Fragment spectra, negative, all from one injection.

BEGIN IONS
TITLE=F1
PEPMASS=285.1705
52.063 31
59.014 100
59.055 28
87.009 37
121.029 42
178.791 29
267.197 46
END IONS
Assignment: Ion formula probably C15H25O5-. A better scan would help confirm this. Confidence 0.90. The spectrum may be mixed. Observed at 5.6 min. CE 30.
Peaks: m/z 59.014 C2H3O2-; m/z 87.009 C3H3O3-; m/z 121.029 C7H5O2-

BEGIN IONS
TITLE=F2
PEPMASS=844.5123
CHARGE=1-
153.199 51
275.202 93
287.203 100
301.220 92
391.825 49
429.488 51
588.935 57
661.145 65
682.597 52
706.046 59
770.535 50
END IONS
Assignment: Ion formula probably C47H75NO10P-. Much of the strong signal is not assigned to this ion. Observed at 5.6 min. CE 30.

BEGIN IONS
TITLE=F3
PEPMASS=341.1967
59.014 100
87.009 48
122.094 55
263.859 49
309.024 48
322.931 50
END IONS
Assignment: Composition C18H29O6-; not identified further. A better scan would help confirm this. The spectrum may be mixed. Observed at 5.6 min. CE 30.

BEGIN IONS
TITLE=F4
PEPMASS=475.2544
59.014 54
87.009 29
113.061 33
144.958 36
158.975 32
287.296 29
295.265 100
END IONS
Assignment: Composition C23H39O10-; not identified further. A better scan would help confirm this. Confidence 0.92. Observed at 5.6 min. CE 30.
Peaks: m/z 59.014 C2H3O2-; m/z 87.009 C3H3O3-; m/z 113.061 C6H9O2-; m/z 295.265 C19H35O2-

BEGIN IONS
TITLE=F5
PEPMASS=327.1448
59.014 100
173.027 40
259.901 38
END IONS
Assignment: Ion formula probably C16H23O7-. A better scan would help confirm this. Confidence 0.83. The spectrum may be mixed. Observed at 5.6 min. CE 30.
Peaks: m/z 59.014 C2H3O2-

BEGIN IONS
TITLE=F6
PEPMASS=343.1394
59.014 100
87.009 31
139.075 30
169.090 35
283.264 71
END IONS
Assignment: Ion formula probably C16H23O8-. The spectrum may be mixed. Observed at 5.6 min. CE 30.

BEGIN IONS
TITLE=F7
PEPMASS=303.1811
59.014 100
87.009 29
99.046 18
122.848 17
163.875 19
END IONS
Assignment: Ion formula probably C15H27O6-. Confidence 0.89. The spectrum may be mixed. Observed at 5.6 min. CE 30.
Peaks: m/z 59.014 C2H3O2-; m/z 87.009 C3H3O3-; m/z 99.046 C5H7O2-

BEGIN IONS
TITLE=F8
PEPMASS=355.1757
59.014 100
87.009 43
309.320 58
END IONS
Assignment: Ion formula probably C18H27O7-. Confidence 0.85. The spectrum may be mixed. Observed at 5.6 min. CE 30.
Peaks: m/z 59.014 C2H3O2-; m/z 87.009 C3H3O3-

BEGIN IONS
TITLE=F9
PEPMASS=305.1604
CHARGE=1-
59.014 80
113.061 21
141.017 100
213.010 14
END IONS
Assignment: Ion formula probably C14H25O7-. Another ion of the same compound would help confirm this. The spectrum may be mixed. Observed at 5.6 min. CE 30.

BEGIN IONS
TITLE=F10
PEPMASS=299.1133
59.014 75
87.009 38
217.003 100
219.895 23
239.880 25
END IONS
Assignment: Ion formula probably C14H19O7-. A better scan would help confirm this. The spectrum may be mixed. Observed at 5.6 min. CE 30.

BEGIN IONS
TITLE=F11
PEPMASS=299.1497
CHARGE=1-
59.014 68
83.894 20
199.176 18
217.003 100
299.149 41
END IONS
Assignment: Composition C15H23O6-; not identified further. Another ion of the same compound would help confirm this. The spectrum may be mixed. Observed at 5.6 min. CE 30.

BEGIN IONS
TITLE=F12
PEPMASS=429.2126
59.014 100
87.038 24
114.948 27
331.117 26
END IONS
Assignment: Ion formula probably C21H33O9-. A better scan would help confirm this. Confidence 0.74. The spectrum may be mixed. Observed at 5.6 min. CE 30.
Peaks: m/z 59.014 C2H3O2-

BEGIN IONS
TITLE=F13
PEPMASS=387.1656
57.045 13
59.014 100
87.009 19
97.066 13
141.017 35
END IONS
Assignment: Ion formula probably C18H27O9-. Confidence 0.54. The spectrum may be mixed. Observed at 5.6 min. CE 30.
Peaks: m/z 59.014 C2H3O2-; m/z 87.009 C3H3O3-; m/z 97.066 C6H9O-

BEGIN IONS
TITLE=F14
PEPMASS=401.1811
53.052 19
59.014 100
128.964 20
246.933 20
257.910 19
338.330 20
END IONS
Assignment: Ion formula probably C19H29O9-. A better scan would help confirm this. Confidence 0.88. The spectrum may be mixed. Observed at 5.6 min. CE 30.
Peaks: m/z 59.014 C2H3O2-

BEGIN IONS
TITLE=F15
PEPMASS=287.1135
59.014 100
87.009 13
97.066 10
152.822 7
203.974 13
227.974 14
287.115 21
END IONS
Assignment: Ion formula probably C13H19O7-. Confidence 0.56. Observed at 5.6 min. CE 30.
Peaks: m/z 59.014 C2H3O2-; m/z 87.009 C3H3O3-; m/z 97.066 C6H9O-; m/z 287.115 C13H19O7- precursor

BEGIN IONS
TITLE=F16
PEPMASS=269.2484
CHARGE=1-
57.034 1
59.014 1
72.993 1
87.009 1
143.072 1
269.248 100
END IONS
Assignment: Ion formula probably C17H33O2-. A better scan would help confirm this. Observed at 5.6 min. CE 30.

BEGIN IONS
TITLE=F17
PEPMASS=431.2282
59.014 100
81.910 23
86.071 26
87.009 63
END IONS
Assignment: Composition C21H35O9-; not identified further. A better scan would help confirm this. Confidence 0.98. The spectrum may be mixed. Observed at 5.6 min. CE 30.
Peaks: m/z 59.014 C2H3O2-; m/z 87.009 C3H3O3-

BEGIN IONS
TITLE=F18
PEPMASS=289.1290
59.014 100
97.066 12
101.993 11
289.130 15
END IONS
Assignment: Ion formula probably C13H21O7-. Confidence 0.87. The spectrum may be mixed. Observed at 5.6 min. CE 30.
Peaks: m/z 59.014 C2H3O2-; m/z 97.066 C6H9O-; m/z 289.130 C13H21O7- precursor

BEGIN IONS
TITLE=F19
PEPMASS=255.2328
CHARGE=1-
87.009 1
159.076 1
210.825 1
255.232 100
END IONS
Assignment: Ion formula probably C16H31O2-. A better scan would help confirm this. Observed at 5.6 min. CE 30.

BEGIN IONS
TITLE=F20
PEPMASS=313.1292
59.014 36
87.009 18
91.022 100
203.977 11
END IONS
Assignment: Ion formula probably C15H21O7-. Another ion of the same compound would help confirm this. Much of the strong signal is not assigned to this ion. The spectrum may be mixed. Observed at 5.6 min. CE 30.

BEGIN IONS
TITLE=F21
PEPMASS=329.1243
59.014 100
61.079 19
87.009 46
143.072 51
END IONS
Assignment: Ion formula probably C15H21O8-. A better scan would help confirm this. Confidence 0.86. The spectrum may be mixed. Observed at 5.6 min. CE 30.
Peaks: m/z 59.014 C2H3O2-; m/z 87.009 C3H3O3-; m/z 143.072 C7H11O3-

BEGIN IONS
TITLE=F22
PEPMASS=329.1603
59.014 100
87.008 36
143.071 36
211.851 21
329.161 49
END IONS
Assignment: Ion formula probably C16H25O7-. A better scan would help confirm this. Confidence 0.81. The spectrum may be mixed. Observed at 5.6 min. CE 30.
Peaks: m/z 59.014 C2H3O2-; m/z 87.008 C3H3O3-; m/z 143.071 C7H11O3-; m/z 329.161 C16H25O7- precursor

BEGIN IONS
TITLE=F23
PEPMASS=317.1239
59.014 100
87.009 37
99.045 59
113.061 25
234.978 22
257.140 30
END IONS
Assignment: Composition C14H21O8-; not identified further. A better scan would help confirm this. Confidence 0.96. The spectrum may be mixed. Observed at 5.6 min. CE 30.
Peaks: m/z 59.014 C2H3O2-; m/z 87.009 C3H3O3-; m/z 99.045 C5H7O2-; m/z 113.061 C6H9O2-

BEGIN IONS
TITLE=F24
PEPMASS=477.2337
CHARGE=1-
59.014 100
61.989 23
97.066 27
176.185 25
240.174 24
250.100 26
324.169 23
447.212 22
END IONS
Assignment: Ion formula probably C22H37O11-. A better scan would help confirm this. Confidence 0.88. Observed at 5.6 min. CE 30.
Peaks: m/z 59.014 C2H3O2-; m/z 97.066 C6H9O-; m/z 250.100 C17H14O2-•

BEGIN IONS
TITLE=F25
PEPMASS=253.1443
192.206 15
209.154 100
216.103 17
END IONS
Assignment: Ion C14H21O4-, likely [M-H]- of C14H22O4; structure open. Confidence 0.87. The spectrum may be mixed. Observed at 5.6 min. CE 30.
Peaks: m/z 209.154 C13H21O2- loss of CO2
Chance of each structure for C14H22O4 [M-H]-: C=C1C(=O)OC(CCCCCCCC)C1C(=O)O (0.26); 4-methyl-2-octyl-5-oxo-2H-furan-3-carboxylic acid, CCCCCCCCC1OC(=O)C(C)=C1C(=O)O (0.04); other (0.70)

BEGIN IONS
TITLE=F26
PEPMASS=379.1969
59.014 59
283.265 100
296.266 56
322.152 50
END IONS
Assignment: Ion formula probably C17H31O9-. Another ion of the same compound would help confirm this. Much of the strong signal is not assigned to this ion. Observed at 5.6 min. CE 30.

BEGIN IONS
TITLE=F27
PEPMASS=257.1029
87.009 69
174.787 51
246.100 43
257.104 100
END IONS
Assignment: Composition C12H17O6-; not identified further. A better scan would help confirm this. Observed at 5.6 min. CE 30.

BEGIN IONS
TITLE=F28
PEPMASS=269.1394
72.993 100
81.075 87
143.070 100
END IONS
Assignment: Ion formula probably C14H21O5-. A better scan would help confirm this. The spectrum may be mixed. Observed at 5.6 min. CE 30.

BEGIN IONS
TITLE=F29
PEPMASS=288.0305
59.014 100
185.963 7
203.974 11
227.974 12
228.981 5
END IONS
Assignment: Ranked ion formulas (unconfirmed): C11H12Cl2N3O2- (score 0.50, explains 100%). The spectrum may be mixed. Observed at 5.6 min. CE 30.

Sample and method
Source: Caenorhabditis elegans
Instrument: Thermo Orbitrap ID-X Tribrid
Study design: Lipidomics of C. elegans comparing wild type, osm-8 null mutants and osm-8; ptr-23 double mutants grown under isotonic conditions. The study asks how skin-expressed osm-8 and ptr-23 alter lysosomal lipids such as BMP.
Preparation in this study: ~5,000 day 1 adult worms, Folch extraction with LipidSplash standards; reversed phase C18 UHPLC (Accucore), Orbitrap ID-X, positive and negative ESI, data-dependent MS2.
Sample metadata: genotype: wild type; material: whole worms (day 1 adults); time: day 1 adult; method: negative mode lipidomics, C18; medium: NGM plates with OP50, 51 mM NaCl
Title: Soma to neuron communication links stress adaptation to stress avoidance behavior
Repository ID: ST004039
